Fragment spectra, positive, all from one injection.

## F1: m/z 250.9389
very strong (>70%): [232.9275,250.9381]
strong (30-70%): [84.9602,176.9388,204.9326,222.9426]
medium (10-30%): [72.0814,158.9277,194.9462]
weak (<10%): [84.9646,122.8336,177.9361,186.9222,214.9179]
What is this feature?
Reads as inorganic or metal-containing ion. RT 14 s.

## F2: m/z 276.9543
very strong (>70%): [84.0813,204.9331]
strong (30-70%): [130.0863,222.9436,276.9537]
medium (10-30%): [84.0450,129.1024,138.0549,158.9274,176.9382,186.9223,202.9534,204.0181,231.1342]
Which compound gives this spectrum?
Neutral losses: C2H2O3 to 202.9534. RT 18 s.

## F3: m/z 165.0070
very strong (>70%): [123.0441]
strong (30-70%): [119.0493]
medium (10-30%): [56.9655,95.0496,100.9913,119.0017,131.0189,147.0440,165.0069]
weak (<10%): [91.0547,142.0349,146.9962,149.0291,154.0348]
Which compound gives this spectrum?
Neutral losses: H2S to 131.0189, CH2O2 to 119.0017, CH2O2 + H2O to 100.9913. RT 20 s.

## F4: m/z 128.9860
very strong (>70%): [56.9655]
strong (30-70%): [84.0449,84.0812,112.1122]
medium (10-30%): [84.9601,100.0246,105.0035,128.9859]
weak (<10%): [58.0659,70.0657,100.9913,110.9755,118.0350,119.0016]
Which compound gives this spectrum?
No annotation. RT 20 s.

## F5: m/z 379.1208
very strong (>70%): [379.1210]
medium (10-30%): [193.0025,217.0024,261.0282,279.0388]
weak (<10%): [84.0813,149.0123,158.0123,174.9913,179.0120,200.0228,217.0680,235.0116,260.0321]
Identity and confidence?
Neutral losses: C6H10O5 to 217.0680. Low-mass fragments fit 84.0813 C5H10N+. Possible markers: 84.0813 (lysine or pipecolate immonium). RT 21 s.

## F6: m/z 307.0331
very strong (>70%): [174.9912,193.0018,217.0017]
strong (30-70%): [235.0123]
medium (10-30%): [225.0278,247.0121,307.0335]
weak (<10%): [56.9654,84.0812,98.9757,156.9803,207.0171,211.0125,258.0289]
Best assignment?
Neutral losses: C2H4O2 to 247.0121, C5H8O4 to 174.9912. RT 21 s.

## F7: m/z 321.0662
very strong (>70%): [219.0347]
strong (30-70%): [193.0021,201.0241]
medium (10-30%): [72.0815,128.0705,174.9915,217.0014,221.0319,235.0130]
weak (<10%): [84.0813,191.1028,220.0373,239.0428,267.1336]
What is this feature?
Low-mass fragments fit 128.0705 C6H10NO2+, 84.0813 C5H10N+. RT 22 s.

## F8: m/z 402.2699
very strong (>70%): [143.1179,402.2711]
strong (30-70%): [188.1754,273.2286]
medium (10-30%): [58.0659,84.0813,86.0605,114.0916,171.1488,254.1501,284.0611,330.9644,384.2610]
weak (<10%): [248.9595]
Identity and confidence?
Likely formula C18H35N5O5 ([M+H]+, ion C18H36N5O5+). This scan alone may not settle the call. RT 22 s.
Annotated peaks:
58.0659 C3H8N+
84.0813 C5H10N+
86.0605 C4H8NO+
114.0916 C6H12NO+
143.1179 C7H15N2O+
171.1488 C9H19N2O+
188.1754 C9H22N3O+
254.1501 C12H20N3O3+ (C6H16N2O2 lost)
273.2286 C13H29N4O2+ (C5H7NO3 lost)
384.2610 C18H34N5O4+ (H2O lost)
402.2711 precursor

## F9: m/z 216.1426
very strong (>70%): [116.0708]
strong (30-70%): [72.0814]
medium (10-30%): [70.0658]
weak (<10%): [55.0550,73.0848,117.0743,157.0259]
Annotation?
Likely Valylproline, CC(C)C(N)C(=O)N1CCCC1C(=O)O or a close isomer (C10H18N2O3, [M+H]+). Likely class: Carboxylic acids and derivatives. The selected precursor is its M+1 isotope peak. RT 33 s.

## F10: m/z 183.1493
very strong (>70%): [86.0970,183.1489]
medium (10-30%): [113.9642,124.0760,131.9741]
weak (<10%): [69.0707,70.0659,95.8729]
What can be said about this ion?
Likely formula C10H18N2O ([M+H]+, ion C10H19N2O+). RT 89 s.
Annotated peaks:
69.0707 C5H9+ (C5H10N2O lost)
70.0659 C4H8N+ (C6H11NO lost)
86.0970 C5H12N+ (C5H7NO lost)
124.0760 C7H10NO+ (C3H9N lost)
183.1489 precursor

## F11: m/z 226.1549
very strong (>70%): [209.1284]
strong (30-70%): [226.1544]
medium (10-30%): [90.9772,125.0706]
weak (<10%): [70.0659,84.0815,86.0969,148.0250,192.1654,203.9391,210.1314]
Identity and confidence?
Likely formula C11H19N3O2 ([M+H]+, ion C11H20N3O2+). RT 144 s.
Ranked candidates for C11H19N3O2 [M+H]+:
NCCCCC1NC(=O)C2CCCN2C1=O 35%
not listed 65%
Annotated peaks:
70.0659 C4H8N+ (C7H12N2O2 lost)
84.0815 C5H10N+ (C6H10N2O2 lost)
86.0969 C5H12N+ (C6H8N2O2 lost)
125.0706 C6H9N2O+ (C5H11NO lost)
209.1284 C11H17N2O2+ (NH3 lost)
226.1544 precursor

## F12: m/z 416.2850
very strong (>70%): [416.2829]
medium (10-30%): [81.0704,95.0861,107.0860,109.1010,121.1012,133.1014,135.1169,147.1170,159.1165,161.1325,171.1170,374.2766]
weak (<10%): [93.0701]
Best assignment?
Likely ChenoDeoxyCholic acid, CC(CCC(=O)O)C1CCC2C3C(O)CC4CC(O)CCC4(C)C3CCC12C or a close isomer (C24H40O4, [M+Na]+). Likely class: Steroids and steroid derivatives. The selected precursor is its M+1 isotope peak. RT 314 s.

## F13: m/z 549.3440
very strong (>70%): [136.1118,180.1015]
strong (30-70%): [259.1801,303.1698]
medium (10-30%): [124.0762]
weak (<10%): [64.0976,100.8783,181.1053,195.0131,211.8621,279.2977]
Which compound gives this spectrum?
Low-mass fragments fit 136.1118 C9H14N+, 124.0762 C7H10NO+. RT 333 s.

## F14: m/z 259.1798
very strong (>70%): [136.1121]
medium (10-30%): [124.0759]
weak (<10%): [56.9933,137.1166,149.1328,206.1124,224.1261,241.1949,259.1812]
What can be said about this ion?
Tentative formulas, best first: C16H23N2O+ (59% of fragment height). The first would be C16H22N2O as [M+H]+. Assuming C16H23N2O+: main product ions: 149.1328 C11H17+, 136.1121 C9H14N+, 124.0759 C7H10NO+. RT 350 s.

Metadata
Organism: Rattus norvegicus
Mass spectrometer: Q Exactive
Sample metadata: time: time point 3; strain: Sprague Dawley; sleep: ad libitum; extract: methanol-water methanol-water (1:1); treatment: control diet; method: C18 reverse phase, positive mode, Q Exactive; material: feces; latitude and longitude as deposited: 42.06 N, 87.67 W
Title: ONR Primary - Stool and Plasma
Keywords: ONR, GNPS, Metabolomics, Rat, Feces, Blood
